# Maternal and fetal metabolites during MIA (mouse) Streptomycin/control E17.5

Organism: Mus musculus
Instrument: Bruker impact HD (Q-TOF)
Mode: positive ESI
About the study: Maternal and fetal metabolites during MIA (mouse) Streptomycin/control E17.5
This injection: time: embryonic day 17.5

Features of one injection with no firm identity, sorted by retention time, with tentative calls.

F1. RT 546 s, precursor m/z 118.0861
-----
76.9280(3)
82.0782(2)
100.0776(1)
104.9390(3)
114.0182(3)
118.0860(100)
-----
Ion formula probably C5H12NO2+.

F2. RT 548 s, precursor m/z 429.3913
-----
109.1011(100) = C8H13+
110.1090(7)
127.1102(40)
168.0399(4)
196.9708(5)
251.9105(4)
306.8152(5)
353.1252(7)
384.7695(5)
393.3680(15)
394.9666(6)
396.1573(5)
411.2853(5)
411.3926(6)
-----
The ion is C26H53O4+. A better scan would help confirm this.

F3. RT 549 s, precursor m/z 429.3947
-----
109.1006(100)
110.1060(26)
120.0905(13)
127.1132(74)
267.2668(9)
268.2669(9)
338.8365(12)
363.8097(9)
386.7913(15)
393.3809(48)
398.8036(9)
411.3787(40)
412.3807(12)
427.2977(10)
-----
Ion formula probably C26H53O4+.

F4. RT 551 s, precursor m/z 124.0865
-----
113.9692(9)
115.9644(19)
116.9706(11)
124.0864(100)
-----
Ion formula probably C6H10N3+.

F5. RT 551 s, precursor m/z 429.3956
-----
109.0802(8)
109.1002(100) = C8H13+
110.1052(9)
127.1088(12)
184.8858(7)
325.2579(10)
363.8123(8)
382.8294(8)
383.7921(9)
391.2080(8)
393.3730(19) = C26H49O2+ loss of 2 H2O
394.3718(14)
411.3827(8) = C26H51O3+ loss of H2O
413.3719(7)
-----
Ion formula probably C26H53O4+. A better scan would help confirm this.

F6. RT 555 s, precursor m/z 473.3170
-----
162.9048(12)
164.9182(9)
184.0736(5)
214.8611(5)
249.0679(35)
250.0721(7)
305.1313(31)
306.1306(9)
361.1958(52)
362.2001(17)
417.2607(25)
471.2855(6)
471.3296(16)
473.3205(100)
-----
Ion formula probably C31H41N2O2+. Another ion of the same compound would help confirm this.

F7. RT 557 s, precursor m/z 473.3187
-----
144.9641(6)
145.1008(6) = C11H13+
249.0687(30)
250.0745(7)
305.1304(36) = C17H22O3P+
306.1313(8)
314.9608(6)
347.9041(7)
361.1919(100) = C21H30O3P+
362.2011(10)
417.2585(38) = C25H38O3P+ loss of C4H8
418.2511(5)
471.3284(47)
473.3146(62) = C29H46O3P+ (precursor)
-----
C29H46O3P+; most likely C29H45O3P as [M+H]+. No structure assigned.
Structure candidates for C29H45O3P [M+H]+, most likely first: 0.25 CC(C)(C)c1ccc(OP(C)(=O)Oc2ccc(C(C)(C)C)cc2C(C)(C)C)c(C(C)(C)C)c1 | 0.14 bis(2,4-ditert-butylphenyl) methyl phosphite, COP(Oc1ccc(C(C)(C)C)cc1C(C)(C)C)Oc1ccc(C(C)(C)C)cc1C(C)(C)C | 0.11 Cc1cc(C(C)(C)C)c(OP(O)Oc2ccc(C(C)(C)C)cc2C(C)(C)C)c(C(C)(C)C)c1 | 0.50 something else

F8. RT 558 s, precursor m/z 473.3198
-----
162.0892(11)
229.0947(11)
249.0687(60)
250.9065(9)
251.0488(19)
305.1234(37)
306.1288(18)
361.1918(100) = C21H30O3P+
362.2014(26)
403.8111(10)
417.2560(45) = C25H38O3P+ loss of C4H8
418.2634(11)
471.3238(60)
473.3195(55) = C29H46O3P+ (precursor)
-----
C29H46O3P+; most likely C29H45O3P as [M+H]+. No structure assigned. Class: Benzene and substituted derivatives. A better scan would help confirm this.
Structure candidates for C29H45O3P [M+H]+, most likely first: 0.22 CC(C)(C)c1ccc(OP(C)(=O)Oc2ccc(C(C)(C)C)cc2C(C)(C)C)c(C(C)(C)C)c1 | 0.12 bis(2,4-ditert-butylphenyl) methyl phosphite, COP(Oc1ccc(C(C)(C)C)cc1C(C)(C)C)Oc1ccc(C(C)(C)C)cc1C(C)(C)C | 0.10 Cc1cc(C(C)(C)C)c(OP(O)Oc2ccc(C(C)(C)C)cc2C(C)(C)C)c(C(C)(C)C)c1 | 0.56 something else

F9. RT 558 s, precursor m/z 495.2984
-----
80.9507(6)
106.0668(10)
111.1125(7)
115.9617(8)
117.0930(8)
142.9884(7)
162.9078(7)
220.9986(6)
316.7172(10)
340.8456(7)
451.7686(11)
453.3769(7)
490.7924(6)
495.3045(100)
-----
The ion is C29H45NaO3P+. Another ion of the same compound would help confirm this.

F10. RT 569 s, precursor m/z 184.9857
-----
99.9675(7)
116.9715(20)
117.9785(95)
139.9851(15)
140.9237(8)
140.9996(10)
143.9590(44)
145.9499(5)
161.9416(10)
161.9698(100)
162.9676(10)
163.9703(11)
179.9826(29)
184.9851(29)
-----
Likely inorganic or metal-containing ion.

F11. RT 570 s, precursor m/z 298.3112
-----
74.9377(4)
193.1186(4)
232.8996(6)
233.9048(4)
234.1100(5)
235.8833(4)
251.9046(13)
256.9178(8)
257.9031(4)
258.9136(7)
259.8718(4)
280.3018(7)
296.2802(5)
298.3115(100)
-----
Ion formula probably C19H40NO+.

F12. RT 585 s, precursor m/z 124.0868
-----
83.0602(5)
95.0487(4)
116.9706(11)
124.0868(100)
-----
The ion is C6H10N3+.

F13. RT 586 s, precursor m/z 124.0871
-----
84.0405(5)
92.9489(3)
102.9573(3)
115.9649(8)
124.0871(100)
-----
Ion formula probably C6H10N3+.

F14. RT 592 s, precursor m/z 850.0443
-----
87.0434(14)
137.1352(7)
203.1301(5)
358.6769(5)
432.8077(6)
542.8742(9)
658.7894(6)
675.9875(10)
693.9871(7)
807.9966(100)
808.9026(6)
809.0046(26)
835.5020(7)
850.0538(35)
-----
Precursor loses C3H6 to 807.9966.

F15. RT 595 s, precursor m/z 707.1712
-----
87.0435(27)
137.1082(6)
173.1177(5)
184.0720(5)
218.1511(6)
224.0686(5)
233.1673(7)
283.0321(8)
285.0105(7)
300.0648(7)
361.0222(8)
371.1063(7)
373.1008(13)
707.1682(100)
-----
Unassigned.

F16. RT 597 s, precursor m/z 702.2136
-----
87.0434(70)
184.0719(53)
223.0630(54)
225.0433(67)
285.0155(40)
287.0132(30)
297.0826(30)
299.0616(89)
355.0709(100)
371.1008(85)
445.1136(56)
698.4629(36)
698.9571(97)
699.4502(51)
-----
Likely siloxane background ion. A better scan would help confirm this.

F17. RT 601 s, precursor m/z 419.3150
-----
85.1011(29) = C6H13+
117.9631(11)
127.1293(9)
127.1480(54) = C9H19+
135.9234(7)
149.0243(100) = C8H5O3+
152.0345(10)
203.0260(7)
277.0433(12)
281.0602(9)
282.8312(9)
294.1870(8)
303.9539(10)
308.8053(8)
-----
C26H43O4+; most likely C26H42O4 as [M+H]+. No structure assigned. Class: Benzene and substituted derivatives.
Structure candidates for C26H42O4 [M+H]+, most likely first: 0.14 Diisononyl phthalate, CC(C)CCCCCCOC(=O)c1ccccc1C(=O)OCCCCCCC(C)C | 0.05 Octyl decyl phthalate, CCCCCCCCCCOC(=O)c1ccccc1C(=O)OCCCCCCCC | 0.04 Bis(3,5,5-trimethylhexyl) phthalate, CC(CCOC(=O)c1ccccc1C(=O)OCCC(C)CC(C)(C)C)CC(C)(C)C | 0.04 bis(4,5,5-trimethylhexyl) benzene-1,2-dicarboxylate, CC(CCCOC(=O)c1ccccc1C(=O)OCCCC(C)C(C)(C)C)C(C)(C)C | 0.04 bis(4,6-dimethylheptyl) benzene-1,2-dicarboxylate, CC(C)CC(C)CCCOC(=O)c1ccccc1C(=O)OCCCC(C)CC(C)C | 0.69 something else

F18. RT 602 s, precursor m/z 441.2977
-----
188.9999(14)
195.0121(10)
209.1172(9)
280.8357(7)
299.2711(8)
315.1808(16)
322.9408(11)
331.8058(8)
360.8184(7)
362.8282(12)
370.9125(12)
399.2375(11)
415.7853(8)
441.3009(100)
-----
The ion is C26H42NaO4+. Another ion of the same compound would help confirm this.

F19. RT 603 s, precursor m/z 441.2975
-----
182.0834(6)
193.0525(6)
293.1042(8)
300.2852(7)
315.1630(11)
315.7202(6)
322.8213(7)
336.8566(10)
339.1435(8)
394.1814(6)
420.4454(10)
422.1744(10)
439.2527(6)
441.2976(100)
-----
The ion is C26H42NaO4+. Another ion of the same compound would help confirm this.

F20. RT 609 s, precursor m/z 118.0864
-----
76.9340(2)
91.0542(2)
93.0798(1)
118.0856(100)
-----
The ion is C5H12NO2+.

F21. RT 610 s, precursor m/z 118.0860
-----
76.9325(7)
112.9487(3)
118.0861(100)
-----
Ion formula probably C5H12NO2+.

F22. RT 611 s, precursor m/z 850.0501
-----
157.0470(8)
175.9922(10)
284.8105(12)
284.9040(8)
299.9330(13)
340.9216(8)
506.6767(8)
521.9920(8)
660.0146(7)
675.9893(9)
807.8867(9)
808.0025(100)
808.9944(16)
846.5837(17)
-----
Precursor loses C3H6 to 808.0025.

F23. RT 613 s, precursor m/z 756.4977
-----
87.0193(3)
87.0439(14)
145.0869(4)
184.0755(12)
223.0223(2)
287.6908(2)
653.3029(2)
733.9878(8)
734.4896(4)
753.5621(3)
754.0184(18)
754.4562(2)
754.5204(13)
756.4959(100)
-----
Ion formula probably C44H71NO7P+.

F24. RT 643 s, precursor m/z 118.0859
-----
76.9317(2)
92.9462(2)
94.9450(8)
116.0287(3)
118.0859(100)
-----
Ion formula probably C5H12NO2+.

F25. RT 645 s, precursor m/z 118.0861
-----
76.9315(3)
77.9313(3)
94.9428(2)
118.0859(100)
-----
Ion formula probably C5H12NO2+.

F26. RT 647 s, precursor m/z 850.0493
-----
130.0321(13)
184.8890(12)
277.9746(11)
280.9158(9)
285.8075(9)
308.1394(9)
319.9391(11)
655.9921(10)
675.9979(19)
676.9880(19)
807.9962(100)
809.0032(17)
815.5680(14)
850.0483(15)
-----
No annotation.

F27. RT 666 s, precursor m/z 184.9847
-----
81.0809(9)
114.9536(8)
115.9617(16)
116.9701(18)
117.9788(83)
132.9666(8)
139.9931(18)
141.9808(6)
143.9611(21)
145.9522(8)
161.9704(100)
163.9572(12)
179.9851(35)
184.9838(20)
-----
Likely inorganic or metal-containing ion.

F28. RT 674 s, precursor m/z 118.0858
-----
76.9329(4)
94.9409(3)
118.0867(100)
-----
Ion formula probably C5H12NO2+. A better scan would help confirm this.

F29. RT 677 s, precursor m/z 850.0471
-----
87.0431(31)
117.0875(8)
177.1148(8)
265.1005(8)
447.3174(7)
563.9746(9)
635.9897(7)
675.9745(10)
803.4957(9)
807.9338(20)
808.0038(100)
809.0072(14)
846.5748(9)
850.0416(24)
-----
Precursor loses C3H6 to 808.0038.
